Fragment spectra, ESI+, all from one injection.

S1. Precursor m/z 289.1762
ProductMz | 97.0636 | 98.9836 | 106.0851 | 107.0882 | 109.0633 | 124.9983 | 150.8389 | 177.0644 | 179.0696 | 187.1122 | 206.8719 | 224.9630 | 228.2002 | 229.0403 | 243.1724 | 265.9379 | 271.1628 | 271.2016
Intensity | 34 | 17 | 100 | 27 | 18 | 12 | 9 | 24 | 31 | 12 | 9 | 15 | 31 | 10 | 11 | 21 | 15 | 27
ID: Tentative composition C13H25N2O5+. This spectrum alone may not be enough to confirm it. Elutes at 2751 s.

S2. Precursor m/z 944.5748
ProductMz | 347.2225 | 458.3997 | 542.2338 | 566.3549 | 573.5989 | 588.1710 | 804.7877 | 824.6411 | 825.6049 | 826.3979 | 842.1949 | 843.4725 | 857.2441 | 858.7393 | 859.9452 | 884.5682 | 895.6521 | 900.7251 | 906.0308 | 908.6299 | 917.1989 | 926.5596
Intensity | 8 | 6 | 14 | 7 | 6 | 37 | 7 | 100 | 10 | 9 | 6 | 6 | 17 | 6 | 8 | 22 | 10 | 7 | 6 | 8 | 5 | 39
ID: C52H82NO14+; most likely C52H81NO14 as [M+H]+. No structure assigned. Some main peaks are unassigned, so the spectrum may be mixed. Elutes at 2545 s.

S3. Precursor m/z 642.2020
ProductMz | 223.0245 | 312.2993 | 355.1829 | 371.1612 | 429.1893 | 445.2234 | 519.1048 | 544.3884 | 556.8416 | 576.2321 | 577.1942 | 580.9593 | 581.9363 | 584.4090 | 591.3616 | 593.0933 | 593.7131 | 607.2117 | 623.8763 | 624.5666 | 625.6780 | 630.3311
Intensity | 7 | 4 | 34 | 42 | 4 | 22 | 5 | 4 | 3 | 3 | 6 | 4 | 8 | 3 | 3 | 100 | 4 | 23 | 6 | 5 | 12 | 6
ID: Tentative composition C28H36NO16+. This scan alone may not settle the call. Some main peaks are unassigned, so the spectrum may be mixed. Elutes at 2593 s.

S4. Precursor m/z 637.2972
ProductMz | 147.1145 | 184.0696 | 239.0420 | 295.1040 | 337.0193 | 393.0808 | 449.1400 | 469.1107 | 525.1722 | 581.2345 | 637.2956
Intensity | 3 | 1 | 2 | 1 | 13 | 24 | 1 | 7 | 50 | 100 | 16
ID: Ranked ion formulas (unconfirmed): C31H45N2O12+ (95% of fragment height); C34H46NaO10+ (96% of fragment height). Neutral losses: C4H8 to 581.2345. Elutes at 2429 s.

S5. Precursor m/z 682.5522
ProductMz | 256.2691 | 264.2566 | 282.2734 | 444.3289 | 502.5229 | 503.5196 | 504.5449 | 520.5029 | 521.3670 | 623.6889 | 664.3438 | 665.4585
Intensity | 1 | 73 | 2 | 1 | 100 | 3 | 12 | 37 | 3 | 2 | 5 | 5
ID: Reads as inorganic or metal-containing ion. This scan alone may not settle the call. Elutes at 2501 s.

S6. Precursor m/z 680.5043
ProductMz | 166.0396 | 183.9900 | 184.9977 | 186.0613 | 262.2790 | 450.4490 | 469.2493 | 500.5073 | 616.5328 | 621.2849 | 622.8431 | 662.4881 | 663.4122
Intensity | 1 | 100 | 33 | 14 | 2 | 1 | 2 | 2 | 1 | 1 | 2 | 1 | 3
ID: Reads as inorganic or metal-containing ion. This scan alone may not settle the call. Elutes at 2794 s.

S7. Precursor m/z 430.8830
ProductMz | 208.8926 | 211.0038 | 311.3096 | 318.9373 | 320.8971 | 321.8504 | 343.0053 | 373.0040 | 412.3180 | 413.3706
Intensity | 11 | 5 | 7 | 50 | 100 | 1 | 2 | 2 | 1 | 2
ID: Reads as inorganic or metal-containing ion. This scan alone may not settle the call. Elutes at 2528 s.

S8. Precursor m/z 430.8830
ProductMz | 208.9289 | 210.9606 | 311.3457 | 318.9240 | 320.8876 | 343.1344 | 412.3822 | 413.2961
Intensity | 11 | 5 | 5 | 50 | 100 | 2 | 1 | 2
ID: Reads as inorganic or metal-containing ion. This scan alone may not settle the call. Elutes at 2618 s.

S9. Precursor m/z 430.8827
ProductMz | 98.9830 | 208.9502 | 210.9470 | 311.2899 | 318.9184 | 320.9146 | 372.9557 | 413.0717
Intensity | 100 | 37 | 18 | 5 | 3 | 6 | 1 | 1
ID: Reads as inorganic or metal-containing ion. Elutes at 2461 s.

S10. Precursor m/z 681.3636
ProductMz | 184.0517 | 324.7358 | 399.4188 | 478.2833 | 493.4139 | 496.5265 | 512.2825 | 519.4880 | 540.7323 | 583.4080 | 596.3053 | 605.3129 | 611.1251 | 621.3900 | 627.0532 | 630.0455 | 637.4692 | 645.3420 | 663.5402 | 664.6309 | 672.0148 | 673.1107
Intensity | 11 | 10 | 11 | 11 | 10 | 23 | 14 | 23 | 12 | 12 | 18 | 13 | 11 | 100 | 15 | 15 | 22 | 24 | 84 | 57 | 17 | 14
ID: Neutral losses: 2 H2O to 645.3420, C8H13NO5 to 478.2833. Elutes at 2420 s.

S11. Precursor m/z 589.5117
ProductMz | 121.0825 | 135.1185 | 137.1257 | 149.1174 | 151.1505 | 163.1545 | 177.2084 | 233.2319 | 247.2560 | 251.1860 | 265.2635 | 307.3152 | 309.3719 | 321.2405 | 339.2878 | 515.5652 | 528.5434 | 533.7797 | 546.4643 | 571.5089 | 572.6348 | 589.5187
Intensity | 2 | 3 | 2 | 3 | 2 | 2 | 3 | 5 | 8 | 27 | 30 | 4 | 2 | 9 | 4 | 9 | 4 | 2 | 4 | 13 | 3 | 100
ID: Small ions: 163.1545 C6H19N4O+, 149.1174 C7H17O3+. Elutes at 2852 s.

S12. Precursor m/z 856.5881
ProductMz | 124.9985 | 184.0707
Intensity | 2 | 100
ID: Tentative composition C50H83NO8P+. This scan alone may not settle the call. Elutes at 2718 s.

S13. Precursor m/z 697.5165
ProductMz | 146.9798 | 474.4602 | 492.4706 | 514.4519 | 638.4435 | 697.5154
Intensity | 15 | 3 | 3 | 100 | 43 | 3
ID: Ranked ion formulas (unconfirmed): C42H69N2O6+ (93% of fragment height). Neutral losses: C3H9N to 638.4435. Elutes at 2714 s.

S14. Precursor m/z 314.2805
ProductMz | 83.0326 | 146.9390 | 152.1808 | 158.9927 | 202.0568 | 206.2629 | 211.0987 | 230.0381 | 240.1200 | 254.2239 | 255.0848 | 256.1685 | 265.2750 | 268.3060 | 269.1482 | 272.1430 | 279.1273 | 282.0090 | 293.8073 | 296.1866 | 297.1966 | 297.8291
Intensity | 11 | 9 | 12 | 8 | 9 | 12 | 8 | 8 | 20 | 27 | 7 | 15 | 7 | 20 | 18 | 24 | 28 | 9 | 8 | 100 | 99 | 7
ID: Unknown. Elutes at 2437 s.

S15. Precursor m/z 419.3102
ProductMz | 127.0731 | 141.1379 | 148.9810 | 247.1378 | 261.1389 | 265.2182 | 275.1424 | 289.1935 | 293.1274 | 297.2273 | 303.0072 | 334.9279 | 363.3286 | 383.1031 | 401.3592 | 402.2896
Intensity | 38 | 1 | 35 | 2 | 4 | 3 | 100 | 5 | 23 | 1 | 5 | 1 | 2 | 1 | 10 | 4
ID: Tentative composition C18H35N12+. Some main peaks are unassigned, so the spectrum may be mixed. Elutes at 2671 s.

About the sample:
Species: Homo sapiens
Instrument: LTQ Orbitrap Velos
Strain: Calu-3
Time: 0 h
Method: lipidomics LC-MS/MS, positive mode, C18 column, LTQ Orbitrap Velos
Material: cultured lung cells, lipid extract
Extract: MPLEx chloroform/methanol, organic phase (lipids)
Treatment: pandemic H1N1 influenza virus (Cal04)
Study: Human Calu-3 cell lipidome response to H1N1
Keywords: omics, lipidomics, H7N9
